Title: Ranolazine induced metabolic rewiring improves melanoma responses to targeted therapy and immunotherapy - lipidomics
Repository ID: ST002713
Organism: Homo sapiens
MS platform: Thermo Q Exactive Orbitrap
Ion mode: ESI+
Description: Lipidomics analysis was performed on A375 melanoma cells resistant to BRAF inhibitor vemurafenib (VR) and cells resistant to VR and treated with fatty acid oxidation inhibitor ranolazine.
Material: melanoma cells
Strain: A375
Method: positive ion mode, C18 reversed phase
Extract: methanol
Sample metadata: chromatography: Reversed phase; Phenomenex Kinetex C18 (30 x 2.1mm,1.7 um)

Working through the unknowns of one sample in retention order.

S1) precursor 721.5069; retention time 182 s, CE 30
Mz: 59.061, rel: 100.0, id: C2H7N2+ | Mz: 184.074, rel: 20.7, id: C5H15NO4P+
Assignment: Best ion formula, uncertain: C44H70N2O4P+. Another ion of the same compound would help confirm this. Estimated probability 0.88.

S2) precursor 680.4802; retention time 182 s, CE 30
Mz: 55.030, rel: 4.6 | Mz: 57.071, rel: 4.1, id: C4H9+ from *C(C)(C)C | Mz: 92.100, rel: 5.2 | Mz: 92.105, rel: 7.6 | Mz: 383.141, rel: 10.4 | Mz: 439.203, rel: 32.8 | Mz: 495.267, rel: 100.0, id: C30H40O4P+ | Mz: 551.330, rel: 55.0, id: C34H48O4P+ | Mz: 607.393, rel: 32.7, id: C38H56O4P+ loss of C4H11N | Mz: 663.450, rel: 7.5
Assignment: [M+NH4]+ of C42H63O4P, probably Tris(2,4-di-tert-butylphenyl)phosphate, CC(C)(C)c1ccc(OP(=O)(Oc2ccc(C(C)(C)C)cc2C(C)(C)C)Oc2ccc(C(C)(C)C)cc2C(C)(C)C)c(C(C)(C)C)c1. Estimated probability 0.83.
Chance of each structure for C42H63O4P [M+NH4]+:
  Tris(2,4-di-tert-butylphenyl)phosphate, CC(C)(C)c1ccc(OP(=O)(Oc2ccc(C(C)(C)C)cc2C(C)(C)C)Oc2ccc(C(C)(C)C)cc2C(C)(C)C)c(C(C)(C)C)c1: 83%
  something else: 17%

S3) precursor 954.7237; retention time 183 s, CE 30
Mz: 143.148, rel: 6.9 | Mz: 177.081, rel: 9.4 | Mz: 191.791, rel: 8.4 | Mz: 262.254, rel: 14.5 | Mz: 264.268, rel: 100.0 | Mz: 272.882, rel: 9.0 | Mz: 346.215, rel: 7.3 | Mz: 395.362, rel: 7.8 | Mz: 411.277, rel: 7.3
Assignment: Best ion formula, uncertain: C54H100NO12+.

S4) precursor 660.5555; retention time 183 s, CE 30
Mz: 57.071, rel: 33.5, id: C4H9+ | Mz: 81.071, rel: 54.1, id: C6H9+ | Mz: 91.055, rel: 34.1, id: C7H7+ | Mz: 92.106, rel: 46.9 | Mz: 93.071, rel: 39.4, id: C7H9+ | Mz: 95.086, rel: 59.8, id: C7H11+ | Mz: 109.102, rel: 45.9, id: C8H13+ | Mz: 121.101, rel: 33.5, id: C9H13+ | Mz: 313.275, rel: 100.0, id: C19H37O3+ | Mz: 339.289, rel: 83.5, id: C19H40NaO3+
Assignment: Best ion formula, uncertain: C39H75NNaO5+. Another ion of the same compound would help confirm this. Estimated probability 0.87.

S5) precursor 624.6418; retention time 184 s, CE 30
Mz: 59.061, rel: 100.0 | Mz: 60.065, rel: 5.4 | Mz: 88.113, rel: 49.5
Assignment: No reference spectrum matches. Formula: undetermined. By mass alone: 88.113 C5H14N+, 59.061 C2H7N2+.

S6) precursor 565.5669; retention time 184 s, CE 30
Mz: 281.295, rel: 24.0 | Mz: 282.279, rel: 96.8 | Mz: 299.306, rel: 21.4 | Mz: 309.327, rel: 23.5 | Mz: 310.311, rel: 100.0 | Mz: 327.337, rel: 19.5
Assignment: Best ion formula, uncertain: C36H73N2O2+. The call may need more than this one scan.

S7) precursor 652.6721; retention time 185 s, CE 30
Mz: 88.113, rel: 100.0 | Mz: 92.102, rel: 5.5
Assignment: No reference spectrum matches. Candidate ion formulas, none certain: C41H86N3O2+ 0.40. By mass alone: 88.113 C5H14N+.

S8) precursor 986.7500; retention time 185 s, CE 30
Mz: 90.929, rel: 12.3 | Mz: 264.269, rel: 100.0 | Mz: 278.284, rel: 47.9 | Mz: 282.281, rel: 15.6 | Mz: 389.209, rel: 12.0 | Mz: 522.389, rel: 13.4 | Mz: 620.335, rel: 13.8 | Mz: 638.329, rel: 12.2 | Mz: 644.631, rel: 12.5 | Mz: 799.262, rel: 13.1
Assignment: Best ion formula, uncertain: C55H104NO13+.
